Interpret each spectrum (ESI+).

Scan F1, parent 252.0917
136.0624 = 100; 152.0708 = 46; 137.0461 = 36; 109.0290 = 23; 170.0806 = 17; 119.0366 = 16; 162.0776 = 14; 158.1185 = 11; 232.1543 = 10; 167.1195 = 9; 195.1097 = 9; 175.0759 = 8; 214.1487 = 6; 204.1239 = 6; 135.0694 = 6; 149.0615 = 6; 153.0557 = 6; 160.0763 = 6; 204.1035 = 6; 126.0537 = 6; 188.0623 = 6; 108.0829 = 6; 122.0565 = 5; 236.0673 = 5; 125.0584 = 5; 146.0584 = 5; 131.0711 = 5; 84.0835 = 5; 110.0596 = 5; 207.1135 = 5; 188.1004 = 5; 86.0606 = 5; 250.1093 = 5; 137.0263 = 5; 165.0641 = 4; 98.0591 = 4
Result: Low-mass fragments fit 131.0711 C6H11O3+. Observed at 0.5 min.

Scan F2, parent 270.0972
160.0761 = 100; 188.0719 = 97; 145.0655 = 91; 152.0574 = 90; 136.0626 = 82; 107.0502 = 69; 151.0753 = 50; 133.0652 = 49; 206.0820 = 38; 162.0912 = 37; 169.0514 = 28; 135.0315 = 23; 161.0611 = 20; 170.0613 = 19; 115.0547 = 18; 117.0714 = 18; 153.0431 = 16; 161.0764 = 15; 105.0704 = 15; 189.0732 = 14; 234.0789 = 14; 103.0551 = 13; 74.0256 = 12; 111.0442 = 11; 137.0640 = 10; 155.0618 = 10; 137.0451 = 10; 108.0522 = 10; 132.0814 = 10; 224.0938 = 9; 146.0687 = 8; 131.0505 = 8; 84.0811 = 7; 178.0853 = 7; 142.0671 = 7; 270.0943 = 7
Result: C12H16NO6+; most likely C12H15NO6 as [M+H]+. No structure assigned. This scan alone may not settle the call. Confidence 0.73. Observed at 0.5 min.
Fragment ions: 234.0789 C12H12NO4+ loss of 2 H2O; 224.0938 C11H14NO4+ loss of CH2O2; 206.0820 C11H12NO3+ loss of CH2O2 + H2O; 188.0719 C11H10NO2+ loss of CH6O4; 170.0613 C11H8NO+; 169.0514 C8H9O4+; 161.0611 C10H9O2+; 160.0761 C10H10NO+; 153.0431 C7H7NO3+•; 145.0655 C10H9O+; 137.0451 C4H9O5+; 135.0315 C7H5NO2+•; 133.0652 C9H9O+; 132.0814 C9H10N+; 131.0505 C9H7O+; 117.0714 C9H9+; 115.0547 C9H7+; 111.0442 C6H7O2+; 107.0502 C7H7O+; 105.0704 C8H9+; 103.0551 C8H7+; 84.0811 C5H10N+
Structure candidates for C12H15NO6 [M+H]+, most likely first: NC(CC(O)(Cc1ccc(O)cc1)C(=O)O)C(=O)O 12%; other 88%

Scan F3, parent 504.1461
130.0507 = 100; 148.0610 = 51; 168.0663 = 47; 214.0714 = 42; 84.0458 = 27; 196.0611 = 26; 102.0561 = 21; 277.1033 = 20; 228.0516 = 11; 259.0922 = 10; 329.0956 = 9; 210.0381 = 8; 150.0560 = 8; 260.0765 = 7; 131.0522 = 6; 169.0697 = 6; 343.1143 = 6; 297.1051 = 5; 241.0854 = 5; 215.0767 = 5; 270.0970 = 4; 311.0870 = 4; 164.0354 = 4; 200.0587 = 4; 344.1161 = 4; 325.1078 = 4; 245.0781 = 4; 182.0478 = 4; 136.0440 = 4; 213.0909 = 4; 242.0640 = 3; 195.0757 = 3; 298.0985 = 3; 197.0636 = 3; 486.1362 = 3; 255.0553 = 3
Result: C19H26N3O13+; most likely C19H25N3O13 as [M+H]+. No structure assigned. Likely class: Carboxylic acids and derivatives. Confidence 0.83. Observed at 0.5 min.
Fragment ions: 344.1161 C18H18NO6+; 343.1143 C14H19N2O8+; 277.1033 C10H17N2O7+; 228.0516 C9H10NO6+; 214.0714 C9H12NO5+; 196.0611 C9H10NO4+; 168.0663 C8H10NO3+; 164.0354 C8H6NO3+; 150.0560 C8H8NO2+; 148.0610 C5H10NO4+; 130.0507 C5H8NO3+; 102.0561 C4H8NO2+; 84.0458 C4H6NO+
Structure candidates for C19H25N3O13 [M+H]+, most likely first: O=C(O)C=CC(=O)NC(CCC(=O)NC(CCC(=O)NC(CCC(=O)O)C(=O)O)C(=O)O)C(=O)O (in silico) 18%; other 82%

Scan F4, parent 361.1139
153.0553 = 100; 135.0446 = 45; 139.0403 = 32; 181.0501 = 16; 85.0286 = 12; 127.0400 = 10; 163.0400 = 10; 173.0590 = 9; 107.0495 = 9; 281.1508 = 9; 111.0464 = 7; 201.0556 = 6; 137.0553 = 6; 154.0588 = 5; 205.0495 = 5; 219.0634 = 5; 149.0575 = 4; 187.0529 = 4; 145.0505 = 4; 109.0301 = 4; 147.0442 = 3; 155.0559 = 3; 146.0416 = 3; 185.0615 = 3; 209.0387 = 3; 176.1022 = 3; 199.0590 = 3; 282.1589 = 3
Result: C15H21O10+; most likely C15H20O10 as [M+H]+. No structure assigned. Confidence 0.84. Observed at 0.7 min.
Fragment ions: 201.0556 C12H9O3+; 181.0501 C9H9O4+; 163.0400 C9H7O3+; 153.0553 C8H9O3+; 139.0403 C7H7O3+; 135.0446 C8H7O2+; 127.0400 C6H7O3+; 107.0495 C7H7O+; 85.0286 C4H5O2+

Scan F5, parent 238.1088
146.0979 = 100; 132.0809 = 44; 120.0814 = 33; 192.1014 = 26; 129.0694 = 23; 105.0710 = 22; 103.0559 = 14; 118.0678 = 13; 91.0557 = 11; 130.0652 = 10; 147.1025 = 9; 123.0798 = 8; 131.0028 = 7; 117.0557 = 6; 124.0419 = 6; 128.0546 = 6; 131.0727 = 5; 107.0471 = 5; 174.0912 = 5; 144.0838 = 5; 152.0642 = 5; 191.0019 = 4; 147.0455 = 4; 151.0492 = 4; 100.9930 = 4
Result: Tentative composition C12H16NO4+. Confidence 0.88. Observed at 0.8 min.
Fragment ions: 147.0455 C9H7O2+ loss of C3H9NO2; 146.0979 C10H12N+ loss of C2H4O4; 132.0809 C9H10N+; 130.0652 C9H8N+; 120.0814 C8H10N+; 117.0557 C5H9O3+; 105.0710 C8H9+; 91.0557 C7H7+

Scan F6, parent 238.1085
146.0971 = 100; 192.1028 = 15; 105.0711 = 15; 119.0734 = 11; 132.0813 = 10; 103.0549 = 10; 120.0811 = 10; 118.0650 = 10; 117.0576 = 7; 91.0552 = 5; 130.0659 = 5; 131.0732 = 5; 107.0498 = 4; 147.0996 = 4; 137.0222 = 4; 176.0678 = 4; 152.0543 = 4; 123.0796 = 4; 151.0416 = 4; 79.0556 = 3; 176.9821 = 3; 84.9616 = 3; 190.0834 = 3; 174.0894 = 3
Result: [M+H]+ of C12H15NO4; a weak lead is 1-carboxyethylphenylalanine, CC(NC(Cc1ccccc1)C(=O)O)C(=O)O or something close to it. Likely class: Carboxylic acids and derivatives. Confidence 0.63. Observed at 0.8 min.
Fragment ions: 192.1028 C11H14NO2+ loss of CH2O2; 146.0971 C10H12N+ loss of C2H4O4; 132.0813 C9H10N+; 130.0659 C9H8N+; 120.0811 C8H10N+; 119.0734 C8H9N+•; 118.0650 C8H8N+; 107.0498 C7H7O+; 105.0711 C8H9+; 103.0549 C8H7+; 91.0552 C7H7+
Structure candidates for C12H15NO4 [M+H]+, most likely first: 1-carboxyethylphenylalanine, CC(NC(Cc1ccccc1)C(=O)O)C(=O)O 27%; other 73%

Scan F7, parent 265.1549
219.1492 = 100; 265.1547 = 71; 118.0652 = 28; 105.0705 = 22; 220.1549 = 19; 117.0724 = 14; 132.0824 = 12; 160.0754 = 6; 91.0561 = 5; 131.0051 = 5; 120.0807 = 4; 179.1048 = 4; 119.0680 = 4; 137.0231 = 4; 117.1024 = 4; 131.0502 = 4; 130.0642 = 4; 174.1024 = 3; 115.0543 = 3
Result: Losses from the precursor: CH2O2 to 219.1492. Low-mass fragments fit 132.0824 C9H10N+, 118.0652 C8H8N+, 105.0705 C8H9+. Observed at 2.2 min.

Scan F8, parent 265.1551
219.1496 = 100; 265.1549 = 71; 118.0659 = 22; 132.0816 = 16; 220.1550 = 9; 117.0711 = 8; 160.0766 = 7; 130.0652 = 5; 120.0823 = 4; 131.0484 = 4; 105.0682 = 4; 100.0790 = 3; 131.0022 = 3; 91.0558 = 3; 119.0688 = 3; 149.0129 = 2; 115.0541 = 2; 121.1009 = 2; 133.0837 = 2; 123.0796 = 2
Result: C14H21N2O3+; most likely C14H20N2O3 as [M+H]+. No structure assigned. Confidence 0.86. Observed at 2.2 min.
Fragment ions: 265.1549 C14H21N2O3+ precursor; 219.1496 C13H19N2O+ loss of CH2O2; 160.0766 C10H10NO+; 132.0816 C9H10N+; 130.0652 C9H8N+; 120.0823 C8H10N+; 118.0659 C8H8N+; 117.0711 C9H9+

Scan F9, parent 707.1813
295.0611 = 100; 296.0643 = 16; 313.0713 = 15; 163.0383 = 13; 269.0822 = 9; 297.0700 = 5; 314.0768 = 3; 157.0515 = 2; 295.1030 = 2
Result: Tentative composition C32H35O18+. Confidence 0.85. Observed at 2.4 min.
Fragment ions: 313.0713 C17H13O6+; 295.0611 C17H11O5+; 269.0822 C16H13O4+

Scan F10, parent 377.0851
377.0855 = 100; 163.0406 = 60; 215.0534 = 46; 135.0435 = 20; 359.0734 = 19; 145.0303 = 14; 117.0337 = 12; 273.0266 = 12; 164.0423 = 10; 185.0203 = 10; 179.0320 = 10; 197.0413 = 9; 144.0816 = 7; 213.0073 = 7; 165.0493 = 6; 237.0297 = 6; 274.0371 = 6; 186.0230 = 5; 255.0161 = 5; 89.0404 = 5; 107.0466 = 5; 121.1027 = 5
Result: Tentatively Chlorogenic Acid, O=C(C=Cc1ccc(O)c(O)c1)OC1CC(O)(C(=O)O)CC(O)C1O (C16H18O9, [M+Na]+). Confidence 0.54. Observed at 2.5 min.
Fragment ions: 377.0855 C16H18NaO9+ precursor; 273.0266 C10H9O9+; 255.0161 C10H7O8+; 215.0534 C7H12NaO6+; 179.0320 C7H8NaO4+; 163.0406 C9H7O3+; 145.0303 C9H5O2+; 121.1027 C9H13+; 117.0337 C8H5O+; 107.0466 C5H8NaO+
Structure candidates for C16H18O9 [M+Na]+, most likely first: Chlorogenic Acid, O=C(C=Cc1ccc(O)c(O)c1)OC1CC(O)(C(=O)O)CC(O)C1O 54%; Cryptochlorogenic acid, O=C(C=Cc1ccc(O)c(O)c1)OC1C(O)CC(O)(C(=O)O)CC1O 13%; 1-Caffeoylquinic acid, O=C(C=Cc1ccc(O)c(O)c1)OC1(C(=O)O)CC(O)C(O)C(O)C1 5%; other 28%

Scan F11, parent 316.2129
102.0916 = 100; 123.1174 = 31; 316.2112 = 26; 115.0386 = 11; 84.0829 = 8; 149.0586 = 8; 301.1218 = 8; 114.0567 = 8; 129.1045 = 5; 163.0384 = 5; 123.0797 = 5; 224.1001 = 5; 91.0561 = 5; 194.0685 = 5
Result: C16H30NO5+; most likely C16H29NO5 as [M+H]+. No structure assigned. This scan alone may not settle the call. Confidence 0.85. Observed at 2.6 min.
Fragment ions: 316.2112 C16H30NO5+ precursor; 123.1174 C9H15+; 114.0567 C5H8NO2+; 102.0916 C5H12NO+
Structure candidates for C16H29NO5 [M+H]+, most likely first: COC(=O)CCC(=O)OCCN1C(C)(C)CC(O)CC1(C)C 9%; CC1(C)CC(OC(=O)CCCC(=O)O)CC(C)(C)N1CCO (in silico) 3%; other 88%

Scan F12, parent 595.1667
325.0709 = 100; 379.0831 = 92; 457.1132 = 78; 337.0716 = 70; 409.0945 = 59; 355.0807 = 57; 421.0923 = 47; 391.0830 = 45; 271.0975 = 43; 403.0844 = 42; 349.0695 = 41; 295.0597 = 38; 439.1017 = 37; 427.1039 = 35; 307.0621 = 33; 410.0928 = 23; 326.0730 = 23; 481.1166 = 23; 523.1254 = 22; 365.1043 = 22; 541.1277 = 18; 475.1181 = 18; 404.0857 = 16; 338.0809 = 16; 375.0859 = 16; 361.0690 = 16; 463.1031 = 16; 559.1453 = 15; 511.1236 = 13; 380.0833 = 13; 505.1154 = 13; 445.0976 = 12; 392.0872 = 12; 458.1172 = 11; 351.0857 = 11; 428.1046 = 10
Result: Composition C27H31O15+; not identified further. This scan alone may not settle the call. Observed at 3.0 min.

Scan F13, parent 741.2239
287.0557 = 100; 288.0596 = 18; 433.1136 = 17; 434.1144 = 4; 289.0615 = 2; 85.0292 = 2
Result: [M+H]+ of C33H40O19; a weak lead is CC1OC(Oc2c(-c3ccc(O)cc3)oc3cc(OC4OC(CO)C(O)C(O)C4OC4OC(C)C(O)C(O)C4O)cc(O)c3c2=O)C(O)C(O)C1O or something close to it. Confidence 0.53. Observed at 3.1 min.
Fragment ions: 433.1136 C21H21O10+; 287.0557 C15H11O6+
Structure candidates for C33H40O19 [M+H]+, most likely first: CC1OC(Oc2cc(O)c3c(=O)c(OC4OC(C)C(O)C(O)C4OC4OC(CO)C(O)C(O)C4O)c(-c4ccc(O)cc4)oc3c2)C(O)C(O)C1O 13%; CC1OC(Oc2cc(O)c3c(=O)c(OC4OC(C)C(OC5OC(CO)C(O)C(O)C5O)C(O)C4O)c(-c4ccc(O)cc4)oc3c2)C(O)C(O)C1O 13%; Kaempferol-3-Glucoside-2''-Rhamnoside-7-Rhamnoside, CC1OC(Oc2cc(O)c3c(=O)c(OC4OC(CO)C(O)C(O)C4OC4OC(C)C(O)C(O)C4O)c(-c4ccc(O)cc4)oc3c2)C(O)C(O)C1O 8%; CC1OC(Oc2c(-c3ccc(O)cc3)oc3cc(OC4OC(CO)C(O)C(O)C4OC4OC(C)C(O)C(O)C4O)cc(O)c3c2=O)C(O)C(O)C1O 8%; other 58%

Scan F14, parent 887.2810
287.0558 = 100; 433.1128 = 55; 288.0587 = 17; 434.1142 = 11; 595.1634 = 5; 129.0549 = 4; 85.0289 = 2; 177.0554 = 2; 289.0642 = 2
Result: [M+H]+ of C39H50O23; a weak lead is Astrasikokioside I, CC1OC(OCC2OC(Oc3c(-c4ccc(O)cc4)oc4cc(OC5OC(C)C(O)C(O)C5O)cc(O)c4c3=O)C(OC3OC(C)C(O)C(O)C3O)C(O)C2O)C(O)C(O)C1O or something close to it. Likely class: Flavonoids. Confidence 0.53. Observed at 3.1 min.
Fragment ions: 595.1634 C16H35O23+; 287.0558 C15H11O6+
Structure candidates for C39H50O23 [M+H]+, most likely first: Astrasikokioside I, CC1OC(OCC2OC(Oc3c(-c4ccc(O)cc4)oc4cc(OC5OC(C)C(O)C(O)C5O)cc(O)c4c3=O)C(OC3OC(C)C(O)C(O)C3O)C(O)C2O)C(O)C(O)C1O 18%; Kaempferol 3-isorhamninoside-7-rhamnoside, CC1OC(Oc2cc(O)c3c(=O)c(OC4OC(COC5OC(C)C(OC6OC(C)C(O)C(O)C6O)C(O)C5O)C(O)C(O)C4O)c(-c4ccc(O)cc4)oc3c2)C(O)C(O)C1O 7%; CC1OC(Oc2cc(O)c3c(=O)c(OC4OC(COC5OC(C)C(O)C(O)C5OC5OC(C)C(O)C(O)C5O)C(O)C(O)C4O)c(-c4ccc(O)cc4)oc3c2)C(O)C(O)C1O 5%; other 70%

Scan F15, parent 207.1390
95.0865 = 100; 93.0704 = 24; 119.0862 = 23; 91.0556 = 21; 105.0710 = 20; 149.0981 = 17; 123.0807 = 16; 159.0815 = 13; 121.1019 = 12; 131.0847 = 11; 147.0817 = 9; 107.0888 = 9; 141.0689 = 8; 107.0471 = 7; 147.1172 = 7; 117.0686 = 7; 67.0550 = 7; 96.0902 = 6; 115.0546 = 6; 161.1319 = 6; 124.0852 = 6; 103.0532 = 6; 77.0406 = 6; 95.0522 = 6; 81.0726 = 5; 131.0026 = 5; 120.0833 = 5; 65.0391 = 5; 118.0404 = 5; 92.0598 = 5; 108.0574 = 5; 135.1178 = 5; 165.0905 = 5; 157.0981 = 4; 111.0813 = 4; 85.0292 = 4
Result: C13H19O2+; most likely C13H18O2 as [M+H]+. No structure assigned. Confidence 0.78. Observed at 3.1 min.
Fragment ions: 159.0815 C11H11O+ loss of C2H8O; 147.1172 C11H15+ loss of C2H4O2; 147.0817 C10H11O+ loss of C3H8O; 135.1178 C10H15+ loss of C3H4O2; 123.0807 C8H11O+ loss of C5H8O; 121.1019 C9H13+ loss of C4H6O2; 119.0862 C9H11+ loss of C4H8O2; 111.0813 C7H11O+ loss of C6H8O; 105.0710 C8H9+; 95.0865 C7H11+; 93.0704 C7H9+; 91.0556 C7H7+; 85.0292 C4H5O2+; 67.0550 C5H7+; 65.0391 C5H5+
Structure candidates for C13H18O2 [M+H]+, most likely first: 4-Oxo-b-ionone, CC(=O)C=CC1=C(C)C(=O)CCC1(C)C 6%; 3,5,5-trimethyl-4-[(E)-3-oxobut-1-enyl]cyclohex-3-en-1-one, CC(=O)C=CC1=C(C)CC(=O)CC1(C)C 4%; other 90%

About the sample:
Organism: Ceratotherium simum simum
Acquired on: maXis
Study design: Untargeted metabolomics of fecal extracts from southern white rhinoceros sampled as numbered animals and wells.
Extract: methanol
Material: feces
Method: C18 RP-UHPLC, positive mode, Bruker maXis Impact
Title: SD Zoo - TheWilds - Maxis
